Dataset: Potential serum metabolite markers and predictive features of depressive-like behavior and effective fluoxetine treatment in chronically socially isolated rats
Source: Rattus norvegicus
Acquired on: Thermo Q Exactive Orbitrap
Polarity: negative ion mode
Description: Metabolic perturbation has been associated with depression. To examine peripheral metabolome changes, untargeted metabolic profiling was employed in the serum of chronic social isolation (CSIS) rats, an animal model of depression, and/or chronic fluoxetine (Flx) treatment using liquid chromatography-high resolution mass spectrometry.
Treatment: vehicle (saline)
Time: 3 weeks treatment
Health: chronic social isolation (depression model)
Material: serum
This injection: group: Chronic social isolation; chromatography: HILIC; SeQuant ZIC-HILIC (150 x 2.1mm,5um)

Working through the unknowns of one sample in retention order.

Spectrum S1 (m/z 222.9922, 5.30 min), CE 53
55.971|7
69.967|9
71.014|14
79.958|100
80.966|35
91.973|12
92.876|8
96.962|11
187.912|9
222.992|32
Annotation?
Reads as inorganic or metal-containing ion. (p = 0.80)

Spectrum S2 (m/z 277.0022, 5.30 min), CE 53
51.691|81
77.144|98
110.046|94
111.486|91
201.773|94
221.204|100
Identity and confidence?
The ion is C9H9O8S-. This scan alone may not settle the call. Some main peaks are unassigned, so the spectrum may be mixed.

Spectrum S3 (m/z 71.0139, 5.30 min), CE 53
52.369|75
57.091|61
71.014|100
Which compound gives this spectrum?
Ion formula probably C3H3O2-. This ion alone may not settle the call. Some main peaks are unassigned, so the spectrum may be mixed.

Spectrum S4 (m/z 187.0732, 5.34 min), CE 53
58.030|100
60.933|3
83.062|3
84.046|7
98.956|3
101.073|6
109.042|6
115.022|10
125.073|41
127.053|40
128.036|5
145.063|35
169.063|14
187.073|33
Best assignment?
Neutral losses: H2O to 169.063, C2H2O to 145.063, C2H4O2 to 127.053.

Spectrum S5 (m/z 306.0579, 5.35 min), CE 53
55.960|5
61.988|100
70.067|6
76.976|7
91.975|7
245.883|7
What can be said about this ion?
Formula candidates: C9H12N3O9-, score 0.15.

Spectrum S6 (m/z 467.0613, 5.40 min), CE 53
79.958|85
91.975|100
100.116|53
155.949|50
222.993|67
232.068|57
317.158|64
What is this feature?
Reads as inorganic or metal-containing ion. This scan alone may not settle the call. (p = 0.78)

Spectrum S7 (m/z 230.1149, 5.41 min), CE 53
53.922|20
83.985|29 <C3O3-•>
145.099|100 <C6H13N2O2- loss of C3H3NO2>
148.042|54 <C8H6NO2- loss of CH10N2O2>
187.110|78 <C8H15N2O3- loss of HNCO>
230.114|39 <C9H16N3O4- (precursor)>
Annotation?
C9H16N3O4-; most likely C9H17N3O4 as [M-H]-. No structure assigned. Likely class: Carboxylic acids and derivatives. (p = 0.75).
Ranked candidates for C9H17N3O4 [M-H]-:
N-acetylhomocitrulline, CC(=O)NC(CCCCNC(N)=O)C(=O)O 27%
6-acetamido-2-(carbamoylamino)hexanoic acid, CC(=O)NCCCCC(NC(N)=O)C(=O)O 5%
not listed 68%

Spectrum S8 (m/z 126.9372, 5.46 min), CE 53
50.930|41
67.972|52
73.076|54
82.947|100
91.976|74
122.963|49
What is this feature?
Reads as inorganic or metal-containing ion. (p = 0.65)
